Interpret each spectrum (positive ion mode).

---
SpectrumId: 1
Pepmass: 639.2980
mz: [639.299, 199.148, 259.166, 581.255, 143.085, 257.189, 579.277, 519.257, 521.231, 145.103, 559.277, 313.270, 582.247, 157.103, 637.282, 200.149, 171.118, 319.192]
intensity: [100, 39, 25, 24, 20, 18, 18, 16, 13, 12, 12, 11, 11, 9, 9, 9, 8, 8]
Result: Tentative composition C30H48NaO13+. This scan alone may not settle the call. Confidence 0.63. Observed at 5.2 min.
Fragment ions: m/z 143.085 C11H11+; m/z 171.118 C13H15+; m/z 199.148 C15H19+; m/z 257.189 C16H26NaO+; m/z 259.166 C15H24NaO2+; m/z 319.192 C19H27O4+; m/z 519.257 C26H40NaO9+; m/z 559.277 C27H43O12+ loss of C3H5NaO; m/z 579.277 C28H44NaO11+ loss of C2H4O2; m/z 639.299 precursor

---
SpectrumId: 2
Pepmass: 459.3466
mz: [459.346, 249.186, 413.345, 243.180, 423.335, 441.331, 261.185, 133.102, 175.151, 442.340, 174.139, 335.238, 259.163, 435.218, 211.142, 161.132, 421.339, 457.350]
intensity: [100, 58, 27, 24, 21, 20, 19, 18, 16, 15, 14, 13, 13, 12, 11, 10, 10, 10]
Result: Tentative composition C29H47O4+. Observed at 5.3 min.

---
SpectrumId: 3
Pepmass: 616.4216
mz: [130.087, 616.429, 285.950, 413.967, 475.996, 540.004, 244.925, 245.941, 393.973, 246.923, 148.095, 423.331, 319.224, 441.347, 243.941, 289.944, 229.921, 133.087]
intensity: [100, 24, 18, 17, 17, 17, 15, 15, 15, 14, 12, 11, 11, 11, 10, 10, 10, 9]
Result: Tentative composition C36H58NO7+. Observed at 5.7 min.

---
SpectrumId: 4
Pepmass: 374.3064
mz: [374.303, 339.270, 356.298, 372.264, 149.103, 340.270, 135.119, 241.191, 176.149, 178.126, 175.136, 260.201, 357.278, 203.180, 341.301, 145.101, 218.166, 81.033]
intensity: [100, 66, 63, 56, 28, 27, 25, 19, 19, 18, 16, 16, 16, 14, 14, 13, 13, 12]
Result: Mass differences fit H2O + NH3 to 339.270. Small ions: 145.101 C11H13+. Formula: undetermined. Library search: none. Observed at 5.7 min.

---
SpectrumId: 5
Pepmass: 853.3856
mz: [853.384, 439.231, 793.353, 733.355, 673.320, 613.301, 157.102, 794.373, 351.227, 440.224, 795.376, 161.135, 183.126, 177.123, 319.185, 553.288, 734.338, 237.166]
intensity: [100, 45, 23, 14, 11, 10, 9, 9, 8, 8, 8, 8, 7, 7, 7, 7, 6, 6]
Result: Mass differences fit C6H12O6 to 673.320. Small ions: 157.102 C12H13+. Formula: undetermined. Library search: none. Observed at 5.9 min.

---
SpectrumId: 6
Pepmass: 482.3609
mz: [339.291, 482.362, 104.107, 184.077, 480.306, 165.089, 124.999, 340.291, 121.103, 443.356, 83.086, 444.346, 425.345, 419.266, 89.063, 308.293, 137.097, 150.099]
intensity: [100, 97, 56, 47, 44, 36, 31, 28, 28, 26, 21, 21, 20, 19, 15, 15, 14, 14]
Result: The ion is C24H53NO6P+. This scan alone may not settle the call. Observed at 6.0 min.

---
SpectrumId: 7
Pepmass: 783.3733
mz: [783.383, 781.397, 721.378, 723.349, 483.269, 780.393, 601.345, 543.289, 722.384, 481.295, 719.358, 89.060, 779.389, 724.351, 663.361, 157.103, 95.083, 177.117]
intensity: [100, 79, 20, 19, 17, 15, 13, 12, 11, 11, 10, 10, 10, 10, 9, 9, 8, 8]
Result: Mass differences fit CH2O2 + H2O to 719.358. Small ions: 89.060 C4H9O2+. Formula: undetermined. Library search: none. Observed at 6.0 min.

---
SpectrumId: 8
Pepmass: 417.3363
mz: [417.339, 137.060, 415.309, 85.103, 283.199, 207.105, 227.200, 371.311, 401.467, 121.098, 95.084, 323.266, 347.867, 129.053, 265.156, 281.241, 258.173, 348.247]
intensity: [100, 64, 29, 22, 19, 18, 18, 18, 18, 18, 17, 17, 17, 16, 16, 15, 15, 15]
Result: Small ions: 137.060 C8H9O2+, 121.098 C4H13N2O2+. Formula: undetermined. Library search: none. Observed at 6.5 min.

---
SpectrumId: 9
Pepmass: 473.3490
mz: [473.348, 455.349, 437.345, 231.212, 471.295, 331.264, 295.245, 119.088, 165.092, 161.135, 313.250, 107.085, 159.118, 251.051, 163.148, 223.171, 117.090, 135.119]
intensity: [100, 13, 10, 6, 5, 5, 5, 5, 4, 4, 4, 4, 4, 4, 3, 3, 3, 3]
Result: Small ions: 163.148 C12H19+. Formula: undetermined. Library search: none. Observed at 6.5 min.

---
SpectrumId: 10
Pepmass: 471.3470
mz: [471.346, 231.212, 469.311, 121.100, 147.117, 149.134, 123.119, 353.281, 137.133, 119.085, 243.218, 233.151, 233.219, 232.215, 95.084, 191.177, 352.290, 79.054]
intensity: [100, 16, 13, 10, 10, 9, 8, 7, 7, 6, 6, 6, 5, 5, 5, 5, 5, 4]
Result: The ion is C30H47O4+. Observed at 6.6 min.

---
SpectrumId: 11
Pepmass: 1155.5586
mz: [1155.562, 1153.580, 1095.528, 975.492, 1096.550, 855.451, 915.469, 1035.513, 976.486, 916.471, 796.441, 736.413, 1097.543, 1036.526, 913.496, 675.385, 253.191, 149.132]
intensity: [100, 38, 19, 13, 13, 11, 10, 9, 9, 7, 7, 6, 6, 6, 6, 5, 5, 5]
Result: Mass differences fit C6H12O6 to 975.492. Small ions: 149.132 C11H17+. Formula: undetermined. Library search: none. Observed at 6.7 min.

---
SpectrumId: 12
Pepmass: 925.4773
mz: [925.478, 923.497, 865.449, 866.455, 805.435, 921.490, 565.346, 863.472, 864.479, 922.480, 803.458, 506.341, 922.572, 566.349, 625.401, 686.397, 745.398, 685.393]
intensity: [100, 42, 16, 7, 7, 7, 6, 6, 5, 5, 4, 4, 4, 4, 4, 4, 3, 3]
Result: Tentative composition C45H74NaO18+. This scan alone may not settle the call. Observed at 6.7 min.

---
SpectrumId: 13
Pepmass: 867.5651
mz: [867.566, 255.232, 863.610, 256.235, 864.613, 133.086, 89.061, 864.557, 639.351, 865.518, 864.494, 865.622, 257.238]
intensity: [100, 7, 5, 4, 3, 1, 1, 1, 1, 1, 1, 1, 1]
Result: Tentative composition C42H84NaO16+. Another ion of the same compound would help confirm this. Observed at 6.7 min.

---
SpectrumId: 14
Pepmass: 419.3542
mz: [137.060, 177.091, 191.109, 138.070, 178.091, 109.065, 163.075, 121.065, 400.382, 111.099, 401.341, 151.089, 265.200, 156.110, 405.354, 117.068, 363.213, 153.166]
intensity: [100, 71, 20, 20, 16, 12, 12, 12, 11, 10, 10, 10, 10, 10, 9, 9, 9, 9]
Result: Small ions: 137.060 C8H9O2+, 121.065 C8H9O+, 109.065 C7H9O+. Formula: undetermined. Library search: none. Observed at 7.6 min.

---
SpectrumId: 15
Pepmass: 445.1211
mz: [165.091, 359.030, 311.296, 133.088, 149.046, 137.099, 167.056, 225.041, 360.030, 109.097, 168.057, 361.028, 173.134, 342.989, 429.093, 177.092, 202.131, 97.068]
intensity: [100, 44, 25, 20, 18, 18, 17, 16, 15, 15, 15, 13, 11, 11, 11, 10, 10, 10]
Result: Small ions: 167.056 C6H7N4O2+, 149.046 C6H5N4O+. Formula: undetermined. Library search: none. Observed at 8.1 min.

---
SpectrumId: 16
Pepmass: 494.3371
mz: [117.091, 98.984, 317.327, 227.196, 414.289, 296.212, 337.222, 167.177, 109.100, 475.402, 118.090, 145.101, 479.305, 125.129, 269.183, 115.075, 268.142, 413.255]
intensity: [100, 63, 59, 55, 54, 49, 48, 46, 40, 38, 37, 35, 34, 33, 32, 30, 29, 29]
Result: Small ions: 145.101 C11H13+, 117.091 C6H13O2+, 115.075 C6H11O2+. Formula: undetermined. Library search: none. Observed at 8.3 min.

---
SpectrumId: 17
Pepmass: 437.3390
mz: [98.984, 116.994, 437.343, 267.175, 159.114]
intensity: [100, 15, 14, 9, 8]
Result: Tentative composition C28H46NaO2+. Another ion of the same compound would help confirm this. Confidence 0.62. Observed at 8.3 min.

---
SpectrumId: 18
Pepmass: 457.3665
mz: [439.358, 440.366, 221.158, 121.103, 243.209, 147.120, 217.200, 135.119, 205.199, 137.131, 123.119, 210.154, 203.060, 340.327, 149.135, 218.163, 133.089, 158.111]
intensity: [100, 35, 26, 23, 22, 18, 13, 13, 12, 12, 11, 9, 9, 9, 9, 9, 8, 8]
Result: Tentative composition C30H49O3+. This scan alone may not settle the call. Observed at 8.5 min.

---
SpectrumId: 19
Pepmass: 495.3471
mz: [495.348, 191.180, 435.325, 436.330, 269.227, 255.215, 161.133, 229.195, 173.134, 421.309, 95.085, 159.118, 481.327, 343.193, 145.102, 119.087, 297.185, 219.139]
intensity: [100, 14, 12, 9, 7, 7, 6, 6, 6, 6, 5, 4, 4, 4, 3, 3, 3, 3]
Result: The ion is C32H47O4+. Observed at 8.5 min.

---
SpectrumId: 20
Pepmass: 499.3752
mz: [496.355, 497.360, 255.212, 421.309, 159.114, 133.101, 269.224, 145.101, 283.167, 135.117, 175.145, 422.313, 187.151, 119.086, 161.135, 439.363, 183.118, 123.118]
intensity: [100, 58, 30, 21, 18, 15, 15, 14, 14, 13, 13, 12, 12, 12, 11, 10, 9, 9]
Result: Small ions: 135.117 C10H15+, 133.101 C10H13+. Formula: undetermined. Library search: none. Observed at 8.8 min.

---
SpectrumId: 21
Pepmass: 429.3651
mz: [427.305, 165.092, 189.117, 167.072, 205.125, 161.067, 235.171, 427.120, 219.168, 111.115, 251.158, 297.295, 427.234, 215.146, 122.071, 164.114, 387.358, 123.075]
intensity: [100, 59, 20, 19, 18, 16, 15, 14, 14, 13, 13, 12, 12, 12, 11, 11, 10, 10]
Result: Small ions: 165.092 C10H13O2+, 122.071 C6H8N3+. Formula: undetermined. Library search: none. Observed at 9.6 min.

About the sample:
Organism: Homo sapiens
Acquired on: maXis impact HD
Study design: Untargeted stool metabolomics of citizen-scientist fecal swabs from the American Gut Project. Samples were chosen to compare people who reported recent antibiotic use with those who reported none, and people who eat many versus few plant types per week.
Run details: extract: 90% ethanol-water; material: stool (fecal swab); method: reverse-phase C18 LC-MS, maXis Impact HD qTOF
Title: American Gut Phase 1 - Metabolomics
